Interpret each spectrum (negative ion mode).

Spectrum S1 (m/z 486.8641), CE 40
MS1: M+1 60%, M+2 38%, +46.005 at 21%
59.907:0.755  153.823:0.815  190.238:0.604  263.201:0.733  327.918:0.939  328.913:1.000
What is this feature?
Likely inorganic or metal-containing ion. tR 2.5 min.

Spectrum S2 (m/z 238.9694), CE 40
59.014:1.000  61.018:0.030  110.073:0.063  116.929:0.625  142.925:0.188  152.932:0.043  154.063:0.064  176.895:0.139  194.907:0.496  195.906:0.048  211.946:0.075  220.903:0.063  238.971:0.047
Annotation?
Not annotated. The spectrum may be mixed. tR 2.5 min.

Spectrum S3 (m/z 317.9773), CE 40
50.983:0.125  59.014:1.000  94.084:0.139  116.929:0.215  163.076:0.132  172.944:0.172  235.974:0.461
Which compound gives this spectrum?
Reads as salt cluster ion (C6H11NO8PNaK-). tR 2.5 min.

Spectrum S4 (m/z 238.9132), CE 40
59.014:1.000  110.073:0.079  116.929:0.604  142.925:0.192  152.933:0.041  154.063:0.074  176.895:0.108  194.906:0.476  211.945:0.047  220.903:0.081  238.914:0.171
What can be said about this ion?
Likely inorganic or metal-containing ion. The spectrum may be mixed. tR 2.5 min.

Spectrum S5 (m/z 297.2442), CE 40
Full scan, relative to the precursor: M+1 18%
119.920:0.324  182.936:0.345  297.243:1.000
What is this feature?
Tentative composition C18H33O3-. This scan alone may not settle the call. tR 2.5 min.

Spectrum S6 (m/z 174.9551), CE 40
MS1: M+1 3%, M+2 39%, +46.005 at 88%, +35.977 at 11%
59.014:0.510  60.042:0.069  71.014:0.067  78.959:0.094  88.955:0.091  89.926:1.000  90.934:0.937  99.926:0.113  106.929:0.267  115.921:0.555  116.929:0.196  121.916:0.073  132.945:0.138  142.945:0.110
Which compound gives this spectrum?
Likely inorganic or metal-containing ion. tR 2.5 min.

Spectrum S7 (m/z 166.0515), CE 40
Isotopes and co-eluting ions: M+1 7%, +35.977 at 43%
108.046:0.767 [C6H6NO- (loss of C2H2O2)]  136.041:0.135 [C7H6NO2- (loss of CH2O)]  138.056:1.000 [C7H8NO2- (loss of CO)]  166.052:0.458 [C8H8NO3- precursor]
Which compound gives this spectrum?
[M-H]- of C8H9NO3; best candidate, uncertain: Pyridoxal, Cc1ncc(CO)c(C=O)c1O. tR 2.5 min.
Chance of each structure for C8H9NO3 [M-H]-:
  Pyridoxal, Cc1ncc(CO)c(C=O)c1O: 0.69
  6-methyl-1,3-dihydrofuro[3,4-c]pyridine-3,7-diol, Cc1ncc2c(c1O)COC2O: 0.07
  3-hydroxy-5-(hydroxymethyl)-4-methylpyridine-2-carbaldehyde, Cc1c(CO)cnc(C=O)c1O: 0.04
  not listed: 0.20

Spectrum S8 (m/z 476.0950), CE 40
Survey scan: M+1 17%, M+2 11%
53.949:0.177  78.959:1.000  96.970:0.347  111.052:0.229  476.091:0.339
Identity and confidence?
Likely inorganic or metal-containing ion. This scan alone may not settle the call. tR 2.5 min.

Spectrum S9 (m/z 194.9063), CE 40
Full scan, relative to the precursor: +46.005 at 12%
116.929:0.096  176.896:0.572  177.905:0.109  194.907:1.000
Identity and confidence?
Likely inorganic or metal-containing ion. tR 2.6 min.

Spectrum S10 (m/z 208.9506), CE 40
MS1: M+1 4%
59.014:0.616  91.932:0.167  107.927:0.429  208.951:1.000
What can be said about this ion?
Likely inorganic or metal-containing ion. tR 2.6 min.

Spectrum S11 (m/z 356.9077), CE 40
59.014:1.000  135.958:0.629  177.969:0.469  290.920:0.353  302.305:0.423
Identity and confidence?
Likely inorganic or metal-containing ion. This scan alone may not settle the call. tR 2.6 min.

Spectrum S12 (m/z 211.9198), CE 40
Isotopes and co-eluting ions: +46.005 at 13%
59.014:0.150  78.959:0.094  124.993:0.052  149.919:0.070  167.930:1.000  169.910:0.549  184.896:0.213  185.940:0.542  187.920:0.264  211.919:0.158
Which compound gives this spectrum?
Likely inorganic or metal-containing ion. tR 2.6 min.

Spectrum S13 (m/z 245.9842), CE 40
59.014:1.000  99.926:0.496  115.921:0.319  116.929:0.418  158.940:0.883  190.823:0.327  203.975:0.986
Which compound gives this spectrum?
Likely inorganic or metal-containing ion. tR 2.6 min.

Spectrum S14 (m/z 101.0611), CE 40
57.035:0.042 [C3H5O- (loss of C2H4O)]  87.861:0.037  101.061:1.000 [C5H9O2- precursor]
Best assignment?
Ion C5H9O2-, likely [M-H]- of C5H10O2; structure open. This scan alone may not settle the call. The spectrum may be mixed. tR 2.7 min.
Chance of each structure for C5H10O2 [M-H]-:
  isovalerate, CC(C)CC(=O)O: 0.29
  Pivalic acid, CC(C)(C)C(=O)O: 0.08
  not listed: 0.63

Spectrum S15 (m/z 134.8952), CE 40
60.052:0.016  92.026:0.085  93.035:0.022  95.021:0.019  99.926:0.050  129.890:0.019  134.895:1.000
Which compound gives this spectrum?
Likely inorganic or metal-containing ion. This scan alone may not settle the call. tR 2.7 min.

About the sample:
Species: Mus musculus
Instrument: Thermo Q Exactive HF hybrid Orbitrap
Study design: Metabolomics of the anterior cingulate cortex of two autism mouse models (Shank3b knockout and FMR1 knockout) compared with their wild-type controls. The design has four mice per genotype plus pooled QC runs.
Sample metadata: genotype: FMR1 knockout; material: anterior cingulate cortex; treatment: KO
Title: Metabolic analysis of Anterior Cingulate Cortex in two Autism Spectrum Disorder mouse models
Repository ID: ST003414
